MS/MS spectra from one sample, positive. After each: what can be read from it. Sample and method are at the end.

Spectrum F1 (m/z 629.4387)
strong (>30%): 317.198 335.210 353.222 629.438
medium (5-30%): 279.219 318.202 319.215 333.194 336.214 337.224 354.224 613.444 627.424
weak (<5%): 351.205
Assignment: Formula candidates: C33H61N2O9+, score 0.36. tR 6.0 min.

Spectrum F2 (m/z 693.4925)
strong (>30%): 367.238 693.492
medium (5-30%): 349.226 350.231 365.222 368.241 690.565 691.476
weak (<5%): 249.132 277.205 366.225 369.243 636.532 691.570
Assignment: Formula candidates: C35H69N2O11+, score 0.08. tR 6.1 min.

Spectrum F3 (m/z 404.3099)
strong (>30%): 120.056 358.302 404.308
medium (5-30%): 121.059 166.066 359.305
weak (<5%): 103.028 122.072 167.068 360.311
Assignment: Losses from the precursor: CH2O2 to 358.302. Fragments with one fitting formula: 166.066 C12H8N+. tR 6.2 min.

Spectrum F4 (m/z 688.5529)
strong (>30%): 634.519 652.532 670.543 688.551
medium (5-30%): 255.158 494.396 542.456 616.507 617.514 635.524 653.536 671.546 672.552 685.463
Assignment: Reads as inorganic or metal-containing ion. tR 6.4 min.

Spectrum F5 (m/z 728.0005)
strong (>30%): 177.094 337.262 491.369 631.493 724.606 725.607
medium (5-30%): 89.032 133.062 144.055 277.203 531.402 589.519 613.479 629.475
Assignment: Fragments with one fitting formula: 144.055 C8H6N3+. tR 6.6 min.

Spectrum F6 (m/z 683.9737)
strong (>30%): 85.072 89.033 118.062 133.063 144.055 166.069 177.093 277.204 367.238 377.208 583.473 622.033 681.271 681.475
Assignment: Fragments with one fitting formula: 144.055 C8H6N3+. tR 6.6 min.

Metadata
Source: Polyporus leptocephalus
Acquired on: impact HD
Study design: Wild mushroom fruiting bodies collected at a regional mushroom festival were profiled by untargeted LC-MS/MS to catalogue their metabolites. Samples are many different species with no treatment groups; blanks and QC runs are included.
Sample metadata: extract: methanol; setting: wild collected, mushroom festival, rural; material: mushroom fruiting body tissue
Dataset: Mount Pisgah Mushrooms 2019 Samples
